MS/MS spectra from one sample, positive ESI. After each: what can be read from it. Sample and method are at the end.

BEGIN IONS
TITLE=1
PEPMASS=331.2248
331.2242 41 C19H32NaO3+ (precursor)
329.2401 7
329.1637 7
323.1920 5
299.0944 3
263.0792 3
262.1937 3
261.1834 11 C15H26NaO2+ (loss of C4H6O)
245.0789 4
244.1784 20
243.1732 94 C15H24NaO+ (loss of C4H8O2)
203.1793 10 C15H23+
177.0423 4
169.0852 8 C9H13O3+
163.1500 22
161.1296 4
160.1202 3
159.0323 6
147.1179 11 C11H15+
145.1025 4
135.1146 3
133.1019 10 C10H13+
121.1001 5
119.0861 10 C9H11+
111.0411 43 C4H8NaO2+
109.1030 6
107.0866 6
105.0711 3
95.0845 9
93.0684 4
82.0322 5
81.0698 13 C6H9+
81.0308 100 C3H6NaO+
END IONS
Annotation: Tentative composition C19H32NaO3+. Class: Prenol lipids. Observed at 7.3 min.
Chance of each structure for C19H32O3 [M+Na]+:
CC1=CC2C(CC1OC(=O)C(C)C)C(C)CCC2C(C)(C)O (0.23)
not listed (0.77)

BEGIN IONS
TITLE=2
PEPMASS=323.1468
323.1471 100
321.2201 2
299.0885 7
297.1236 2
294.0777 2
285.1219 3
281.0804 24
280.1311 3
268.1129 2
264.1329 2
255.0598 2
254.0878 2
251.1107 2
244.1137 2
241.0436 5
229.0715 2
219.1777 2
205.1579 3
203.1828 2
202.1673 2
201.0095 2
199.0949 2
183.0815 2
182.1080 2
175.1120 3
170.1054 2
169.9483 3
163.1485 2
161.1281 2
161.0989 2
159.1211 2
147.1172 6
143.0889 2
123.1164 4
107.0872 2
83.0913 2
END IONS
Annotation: Small ions: 163.1485 C12H19+, 147.1172 C11H15+, 123.1164 C9H15+. Observed at 7.3 min.

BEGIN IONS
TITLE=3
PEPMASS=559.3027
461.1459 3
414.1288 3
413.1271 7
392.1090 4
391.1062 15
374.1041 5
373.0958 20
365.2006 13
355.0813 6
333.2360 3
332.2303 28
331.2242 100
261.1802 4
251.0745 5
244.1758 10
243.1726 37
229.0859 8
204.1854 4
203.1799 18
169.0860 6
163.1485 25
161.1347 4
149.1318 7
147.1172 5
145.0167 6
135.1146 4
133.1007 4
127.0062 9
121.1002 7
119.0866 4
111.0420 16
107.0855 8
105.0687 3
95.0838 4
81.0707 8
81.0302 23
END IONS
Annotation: Small ions: 163.1485 C12H19+, 149.1318 C11H17+, 107.0855 C8H11+, 81.0707 C6H9+. Observed at 7.3 min.

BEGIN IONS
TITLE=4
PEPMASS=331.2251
331.2245 31 C19H32NaO3+ (precursor)
261.1834 9 C15H26NaO2+ (loss of C4H6O)
244.1747 15
243.1731 96 C15H24NaO+ (loss of C4H8O2)
203.1800 8 C15H23+
169.0856 7 C9H13O3+
163.1482 10 C12H19+
161.1330 3
147.1172 6 C11H15+
135.1172 3
133.1003 5 C10H13+
121.1014 3
119.0846 5 C9H11+
111.0421 64 C4H8NaO2+
107.0855 7 C8H11+
95.0848 6 C7H11+
82.0351 4
81.0705 7 C6H9+
81.0311 100 C3H6NaO+
END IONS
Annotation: Likely formula C19H32O3 ([M+Na]+, ion C19H32NaO3+). Class: Prenol lipids. Observed at 7.3 min.
Chance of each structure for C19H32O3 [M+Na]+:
CC1=CC2C(CC1OC(=O)C(C)C)C(C)CCC2C(C)(C)O (0.23)
not listed (0.77)

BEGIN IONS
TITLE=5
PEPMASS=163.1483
163.1489 100 C12H19+ (precursor)
161.0366 5
135.1154 5
121.1004 4 C9H13+ (loss of C3H6)
118.0651 3
108.0895 5
107.0853 70 C8H11+ (loss of C4H8)
95.0849 4 C7H11+ (loss of C5H8)
93.0687 2
81.0702 29 C6H9+ (loss of C6H10)
80.0812 2
79.0544 7 C6H7+ (loss of C6H12)
END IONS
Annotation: Composition C12H19+; not identified further. A better scan would help confirm this. Observed at 7.4 min.

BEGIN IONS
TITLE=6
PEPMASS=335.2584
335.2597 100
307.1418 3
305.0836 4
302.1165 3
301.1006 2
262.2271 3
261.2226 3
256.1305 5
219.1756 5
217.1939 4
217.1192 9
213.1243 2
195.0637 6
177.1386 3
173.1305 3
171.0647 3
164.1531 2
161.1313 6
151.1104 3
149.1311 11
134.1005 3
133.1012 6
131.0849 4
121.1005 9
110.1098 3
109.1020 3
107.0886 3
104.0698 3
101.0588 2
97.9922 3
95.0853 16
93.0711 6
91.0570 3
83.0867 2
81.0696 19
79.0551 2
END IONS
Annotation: Composition C21H35O3+; not identified further. Observed at 7.4 min.

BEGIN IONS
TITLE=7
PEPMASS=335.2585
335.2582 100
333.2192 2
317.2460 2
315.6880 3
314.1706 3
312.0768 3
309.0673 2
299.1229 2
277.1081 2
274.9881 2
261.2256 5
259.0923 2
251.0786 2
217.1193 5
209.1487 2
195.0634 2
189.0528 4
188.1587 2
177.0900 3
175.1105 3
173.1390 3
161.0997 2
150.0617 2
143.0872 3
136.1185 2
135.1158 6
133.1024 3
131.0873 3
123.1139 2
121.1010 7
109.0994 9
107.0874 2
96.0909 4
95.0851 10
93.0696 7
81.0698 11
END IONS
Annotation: Composition C21H35O3+; not identified further. Observed at 7.4 min.

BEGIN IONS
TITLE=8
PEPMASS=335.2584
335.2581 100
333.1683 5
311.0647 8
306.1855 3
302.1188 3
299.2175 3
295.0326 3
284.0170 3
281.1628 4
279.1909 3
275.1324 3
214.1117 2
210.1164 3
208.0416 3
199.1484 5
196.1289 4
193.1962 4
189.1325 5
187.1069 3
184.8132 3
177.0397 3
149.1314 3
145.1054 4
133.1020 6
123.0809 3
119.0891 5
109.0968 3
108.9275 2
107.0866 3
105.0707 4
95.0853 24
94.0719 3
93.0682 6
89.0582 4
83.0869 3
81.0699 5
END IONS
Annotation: Composition C21H35O3+; not identified further. Observed at 7.4 min.

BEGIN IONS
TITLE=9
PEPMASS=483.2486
483.2473 100 C23H41NaO7P+ (precursor)
481.3209 4
388.1259 4
379.1218 4
360.2596 5
359.2589 25
357.2414 4
336.2635 3
335.2571 15
285.2207 6 C20H29O+
285.1768 3
283.0869 3
274.0841 4
270.0808 4
259.0949 13
253.1007 4
253.0781 5
252.0751 19
251.0685 23
245.1184 6 C15H17O3+
243.1038 4
229.0825 4
223.0332 5 C5H13NaO6P+
201.0563 4
189.0546 3 C11H9O3+
187.1508 3
183.0442 5 C12H7O2+
173.0644 3
151.0005 3
148.9971 33 C2H7NaO4P+
135.1154 3
133.0998 3
119.0887 3
109.1015 5 C8H13+
95.0853 8 C7H11+
81.0692 11 C6H9+
END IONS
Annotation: [M+Na]+ of C23H41O7P; a weak lead is CCC=CCC=CCC=CCCCCCCCC(=O)OCC(O)COP(=O)(O)OCC or something close to it. Class: Glycerophospholipids. A better scan would help confirm this. Observed at 7.4 min.
Chance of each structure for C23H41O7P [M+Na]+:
CCC=CCC=CCC=CCCCCCCCC(=O)OCC(O)COP(=O)(O)OCC (0.39)
not listed (0.61)

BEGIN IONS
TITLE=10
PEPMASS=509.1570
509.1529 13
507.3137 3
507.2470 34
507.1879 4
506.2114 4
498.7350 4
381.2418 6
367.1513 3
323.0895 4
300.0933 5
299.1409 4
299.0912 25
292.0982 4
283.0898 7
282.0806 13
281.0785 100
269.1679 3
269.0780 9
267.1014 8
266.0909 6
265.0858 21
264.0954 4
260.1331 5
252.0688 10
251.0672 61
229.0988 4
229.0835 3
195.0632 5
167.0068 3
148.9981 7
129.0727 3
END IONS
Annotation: Likely metal adduct ion. Observed at 7.5 min.

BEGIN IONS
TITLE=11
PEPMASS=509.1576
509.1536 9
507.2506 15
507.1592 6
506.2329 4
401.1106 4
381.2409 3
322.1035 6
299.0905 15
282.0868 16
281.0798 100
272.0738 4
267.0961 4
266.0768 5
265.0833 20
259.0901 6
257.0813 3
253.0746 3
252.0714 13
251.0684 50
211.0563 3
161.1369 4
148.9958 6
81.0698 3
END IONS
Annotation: Likely metal adduct ion. Observed at 7.5 min.

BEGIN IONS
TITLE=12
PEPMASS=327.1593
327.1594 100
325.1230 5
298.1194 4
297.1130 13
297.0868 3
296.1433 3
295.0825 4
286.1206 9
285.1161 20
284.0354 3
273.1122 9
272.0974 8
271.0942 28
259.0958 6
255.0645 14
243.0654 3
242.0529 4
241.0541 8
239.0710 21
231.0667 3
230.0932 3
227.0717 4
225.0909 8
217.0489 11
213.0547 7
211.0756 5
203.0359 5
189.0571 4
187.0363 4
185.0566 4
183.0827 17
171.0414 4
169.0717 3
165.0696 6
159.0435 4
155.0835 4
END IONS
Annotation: Likely formula C20H22O4 ([M+H]+, ion C20H23O4+). Observed at 7.5 min.

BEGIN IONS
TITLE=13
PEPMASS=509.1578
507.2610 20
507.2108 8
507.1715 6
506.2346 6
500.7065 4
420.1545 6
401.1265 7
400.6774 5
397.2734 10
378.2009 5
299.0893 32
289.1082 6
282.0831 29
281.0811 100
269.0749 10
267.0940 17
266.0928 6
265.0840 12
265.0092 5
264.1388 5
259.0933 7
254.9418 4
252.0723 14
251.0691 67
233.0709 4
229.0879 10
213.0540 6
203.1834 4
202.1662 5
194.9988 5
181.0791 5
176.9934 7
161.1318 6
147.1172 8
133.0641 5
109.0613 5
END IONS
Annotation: Likely metal adduct ion. Observed at 7.5 min.

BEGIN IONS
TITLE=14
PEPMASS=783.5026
405.2519 3
404.2497 25
403.2461 100
343.2244 17 C20H32NaO3+
161.1319 4
END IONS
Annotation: Tentative composition C44H72NaO10+. Class: Prenol lipids. Observed at 7.5 min.

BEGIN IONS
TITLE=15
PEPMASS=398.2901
386.1097 4
349.0547 3
220.1782 3
219.1774 15
202.1677 18
201.1641 100 C15H21+
173.1313 6
162.1358 12
161.1313 82
160.1195 5
159.1170 30 C12H15+
146.1040 4
145.1020 33 C11H13+
133.0999 12
131.0845 18
130.0766 4
121.1018 5 C9H13+
119.0843 12
117.0690 4 C9H9+
107.0842 7
105.0698 10 C8H9+
97.0626 3
95.0866 5
81.0690 6 C6H9+
END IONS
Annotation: Tentative composition C22H40NO5+. Another ion of the same compound would help confirm this. Observed at 7.6 min.

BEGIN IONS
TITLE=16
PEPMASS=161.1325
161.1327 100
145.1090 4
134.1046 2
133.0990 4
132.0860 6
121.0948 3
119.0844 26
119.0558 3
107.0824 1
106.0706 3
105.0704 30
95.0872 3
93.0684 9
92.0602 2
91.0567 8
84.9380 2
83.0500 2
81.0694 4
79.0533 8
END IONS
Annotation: Composition C12H17+; not identified further. A better scan would help confirm this. Observed at 7.6 min.

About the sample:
Organism: Citrus sinensis
MS platform: maXis 4G
Preparation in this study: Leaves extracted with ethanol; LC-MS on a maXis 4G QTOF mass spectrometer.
Extract: ethanol
Material: leaf
Method: maXis 4G LC-MS
Dataset: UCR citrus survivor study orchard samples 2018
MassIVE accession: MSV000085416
